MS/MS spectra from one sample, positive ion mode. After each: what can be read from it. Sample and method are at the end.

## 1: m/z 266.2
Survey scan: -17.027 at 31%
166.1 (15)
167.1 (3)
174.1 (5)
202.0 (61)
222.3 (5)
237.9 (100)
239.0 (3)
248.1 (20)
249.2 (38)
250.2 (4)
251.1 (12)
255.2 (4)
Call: Ion formula probably C13H32NO4+. This spectrum alone may not be enough to confirm it. Retention 16.9 min. CE 35.

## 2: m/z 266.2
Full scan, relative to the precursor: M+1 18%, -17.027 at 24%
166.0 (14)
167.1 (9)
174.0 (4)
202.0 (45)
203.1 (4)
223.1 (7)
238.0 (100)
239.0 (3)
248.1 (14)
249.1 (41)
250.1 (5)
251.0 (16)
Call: Ion formula probably C13H32NO4+. This spectrum alone may not be enough to confirm it. Retention 16.9 min. CE 35.

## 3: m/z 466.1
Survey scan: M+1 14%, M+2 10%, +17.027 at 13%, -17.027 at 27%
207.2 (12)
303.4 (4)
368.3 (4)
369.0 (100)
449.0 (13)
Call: Reads as inorganic or metal-containing ion. This scan alone may not settle the call. Retention 17.2 min. CE 35.

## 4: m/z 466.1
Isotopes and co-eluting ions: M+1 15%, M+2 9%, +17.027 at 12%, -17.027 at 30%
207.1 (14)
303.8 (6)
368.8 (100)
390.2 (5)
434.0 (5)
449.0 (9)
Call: Reads as inorganic or metal-containing ion. This scan alone may not settle the call. Retention 17.2 min. CE 35.

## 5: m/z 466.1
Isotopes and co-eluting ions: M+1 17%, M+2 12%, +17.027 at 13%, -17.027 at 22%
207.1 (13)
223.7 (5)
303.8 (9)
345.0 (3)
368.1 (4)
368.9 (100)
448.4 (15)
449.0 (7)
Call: Reads as inorganic or metal-containing ion. This scan alone may not settle the call. Retention 17.2 min. CE 35.

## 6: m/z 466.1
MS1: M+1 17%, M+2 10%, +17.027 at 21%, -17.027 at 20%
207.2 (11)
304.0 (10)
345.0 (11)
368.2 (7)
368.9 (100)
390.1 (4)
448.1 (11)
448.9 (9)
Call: Reads as inorganic or metal-containing ion. This scan alone may not settle the call. Retention 17.3 min. CE 35.

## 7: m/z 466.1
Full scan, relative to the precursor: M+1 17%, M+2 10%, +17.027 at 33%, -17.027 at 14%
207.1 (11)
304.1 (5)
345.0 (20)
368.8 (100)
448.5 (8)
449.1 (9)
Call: Reads as inorganic or metal-containing ion. This scan alone may not settle the call. Retention 17.3 min. CE 35.

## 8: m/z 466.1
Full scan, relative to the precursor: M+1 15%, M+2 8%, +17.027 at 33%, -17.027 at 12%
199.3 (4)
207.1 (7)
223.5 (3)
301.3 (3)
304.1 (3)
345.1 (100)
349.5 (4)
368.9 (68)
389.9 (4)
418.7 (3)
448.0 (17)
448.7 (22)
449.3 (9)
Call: Reads as inorganic or metal-containing ion. This scan alone may not settle the call. Retention 17.3 min. CE 35.

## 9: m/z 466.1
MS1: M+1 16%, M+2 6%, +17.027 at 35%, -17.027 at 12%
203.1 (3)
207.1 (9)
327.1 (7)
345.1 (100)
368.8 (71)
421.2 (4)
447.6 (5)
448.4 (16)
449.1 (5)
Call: Reads as inorganic or metal-containing ion. This scan alone may not settle the call. Retention 17.4 min. CE 35.

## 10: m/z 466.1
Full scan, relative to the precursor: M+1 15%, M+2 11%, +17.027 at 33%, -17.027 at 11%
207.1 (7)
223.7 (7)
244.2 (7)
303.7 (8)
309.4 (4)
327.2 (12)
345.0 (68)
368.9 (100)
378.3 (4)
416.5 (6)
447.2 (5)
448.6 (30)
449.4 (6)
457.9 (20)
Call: Reads as inorganic or metal-containing ion. This scan alone may not settle the call. Retention 17.4 min. CE 35.

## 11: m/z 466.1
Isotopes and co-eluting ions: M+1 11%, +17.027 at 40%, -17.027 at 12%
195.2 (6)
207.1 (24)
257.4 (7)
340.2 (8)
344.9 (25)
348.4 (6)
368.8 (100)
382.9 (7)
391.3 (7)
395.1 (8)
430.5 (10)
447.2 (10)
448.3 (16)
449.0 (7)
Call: Reads as inorganic or metal-containing ion. This scan alone may not settle the call. Retention 17.4 min. CE 35.

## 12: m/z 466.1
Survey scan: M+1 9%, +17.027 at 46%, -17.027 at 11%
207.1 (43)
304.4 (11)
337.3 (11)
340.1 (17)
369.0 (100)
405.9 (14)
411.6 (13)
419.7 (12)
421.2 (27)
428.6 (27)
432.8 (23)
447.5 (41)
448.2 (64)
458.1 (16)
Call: Reads as inorganic or metal-containing ion. This scan alone may not settle the call. Retention 17.5 min. CE 35.

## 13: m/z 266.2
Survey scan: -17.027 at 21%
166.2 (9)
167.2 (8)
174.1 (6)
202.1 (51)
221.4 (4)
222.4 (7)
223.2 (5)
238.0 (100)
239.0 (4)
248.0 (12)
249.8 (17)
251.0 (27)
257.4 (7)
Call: Ion formula probably C13H32NO4+. This spectrum alone may not be enough to confirm it. Retention 17.5 min. CE 35.

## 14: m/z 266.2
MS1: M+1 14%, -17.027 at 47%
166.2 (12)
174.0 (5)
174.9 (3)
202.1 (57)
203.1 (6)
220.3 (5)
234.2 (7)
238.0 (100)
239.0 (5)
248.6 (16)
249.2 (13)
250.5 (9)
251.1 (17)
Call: Ion formula probably C13H32NO4+. This spectrum alone may not be enough to confirm it. Retention 17.5 min. CE 35.

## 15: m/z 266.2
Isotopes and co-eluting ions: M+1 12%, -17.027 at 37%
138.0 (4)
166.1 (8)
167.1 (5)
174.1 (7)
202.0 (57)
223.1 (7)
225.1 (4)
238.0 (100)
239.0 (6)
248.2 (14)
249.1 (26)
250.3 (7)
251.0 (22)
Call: Ion formula probably C13H32NO4+. This spectrum alone may not be enough to confirm it. Retention 17.7 min. CE 35.

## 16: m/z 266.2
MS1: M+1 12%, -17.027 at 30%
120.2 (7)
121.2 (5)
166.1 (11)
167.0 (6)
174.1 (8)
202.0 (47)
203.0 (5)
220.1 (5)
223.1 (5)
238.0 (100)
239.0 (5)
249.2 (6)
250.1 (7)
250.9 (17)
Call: Ion formula probably C13H32NO4+. This spectrum alone may not be enough to confirm it. Retention 17.9 min. CE 35.

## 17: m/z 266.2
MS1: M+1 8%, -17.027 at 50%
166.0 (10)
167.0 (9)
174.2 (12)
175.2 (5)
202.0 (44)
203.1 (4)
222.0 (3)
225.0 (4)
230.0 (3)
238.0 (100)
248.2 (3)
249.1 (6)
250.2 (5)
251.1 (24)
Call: Ion formula probably C13H32NO4+. This spectrum alone may not be enough to confirm it. Retention 17.9 min. CE 35.

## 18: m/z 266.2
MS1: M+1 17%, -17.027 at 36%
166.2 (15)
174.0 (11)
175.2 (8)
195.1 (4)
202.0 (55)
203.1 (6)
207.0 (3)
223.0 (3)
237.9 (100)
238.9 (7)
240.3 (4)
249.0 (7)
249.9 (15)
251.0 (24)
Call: Ion formula probably C13H32NO4+. This spectrum alone may not be enough to confirm it. Retention 17.9 min. CE 35.

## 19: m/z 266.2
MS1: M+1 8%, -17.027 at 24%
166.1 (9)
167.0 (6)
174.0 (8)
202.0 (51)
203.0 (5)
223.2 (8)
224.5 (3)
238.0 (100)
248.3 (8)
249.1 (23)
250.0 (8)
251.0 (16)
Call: Ion formula probably C13H32NO4+. This spectrum alone may not be enough to confirm it. Retention 18.0 min. CE 35.

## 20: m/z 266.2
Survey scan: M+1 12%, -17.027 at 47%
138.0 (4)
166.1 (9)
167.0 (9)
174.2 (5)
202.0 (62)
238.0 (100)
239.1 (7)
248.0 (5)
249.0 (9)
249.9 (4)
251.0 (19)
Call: Ion formula probably C13H32NO4+. This spectrum alone may not be enough to confirm it. Retention 18.0 min. CE 35.

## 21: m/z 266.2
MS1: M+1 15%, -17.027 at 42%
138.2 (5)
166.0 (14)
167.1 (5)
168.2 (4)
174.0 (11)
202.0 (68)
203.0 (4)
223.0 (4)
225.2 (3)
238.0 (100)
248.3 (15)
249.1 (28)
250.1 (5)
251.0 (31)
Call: Ion formula probably C13H32NO4+. This spectrum alone may not be enough to confirm it. Retention 18.0 min. CE 35.

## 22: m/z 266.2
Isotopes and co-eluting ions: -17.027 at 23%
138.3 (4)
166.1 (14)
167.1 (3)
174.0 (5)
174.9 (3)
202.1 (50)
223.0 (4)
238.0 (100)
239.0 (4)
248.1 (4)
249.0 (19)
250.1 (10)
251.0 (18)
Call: Ion formula probably C13H32NO4+. This spectrum alone may not be enough to confirm it. Retention 18.1 min. CE 35.

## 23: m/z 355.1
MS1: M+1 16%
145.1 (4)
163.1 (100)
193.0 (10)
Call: The ion is C16H19O9+. This scan alone may not settle the call. Retention 18.3 min. CE 35.

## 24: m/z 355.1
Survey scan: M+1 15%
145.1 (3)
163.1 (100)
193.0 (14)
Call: The ion is C16H19O9+. This scan alone may not settle the call. Retention 18.3 min. CE 35.

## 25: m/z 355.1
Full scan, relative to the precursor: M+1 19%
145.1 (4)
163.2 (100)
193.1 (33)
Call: The ion is C16H19O9+. This scan alone may not settle the call. Retention 18.4 min. CE 35.

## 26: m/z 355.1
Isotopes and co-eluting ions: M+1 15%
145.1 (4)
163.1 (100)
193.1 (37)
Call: The ion is C16H19O9+. This scan alone may not settle the call. Retention 18.4 min. CE 35.

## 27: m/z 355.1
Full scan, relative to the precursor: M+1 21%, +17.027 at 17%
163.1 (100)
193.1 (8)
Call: The ion is C16H19O9+. This scan alone may not settle the call. Retention 18.5 min. CE 35.

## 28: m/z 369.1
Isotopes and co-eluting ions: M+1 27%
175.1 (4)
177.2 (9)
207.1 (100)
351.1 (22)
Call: Ion formula probably C17H21O9+. This spectrum alone may not be enough to confirm it. Retention 18.9 min. CE 35.

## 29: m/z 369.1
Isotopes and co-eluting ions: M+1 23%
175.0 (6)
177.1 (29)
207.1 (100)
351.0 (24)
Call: Ion formula probably C17H21O9+. This spectrum alone may not be enough to confirm it. Retention 19.0 min. CE 35.

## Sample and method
Source given for the study: Brassica oleracea var. capitata
Instrument: LTQ-FT (Thermo Fisher Scientific)
Sample: tissue: leaf; cultivar: Satsukiou; organism: Brassica oleracea var. capitata
Data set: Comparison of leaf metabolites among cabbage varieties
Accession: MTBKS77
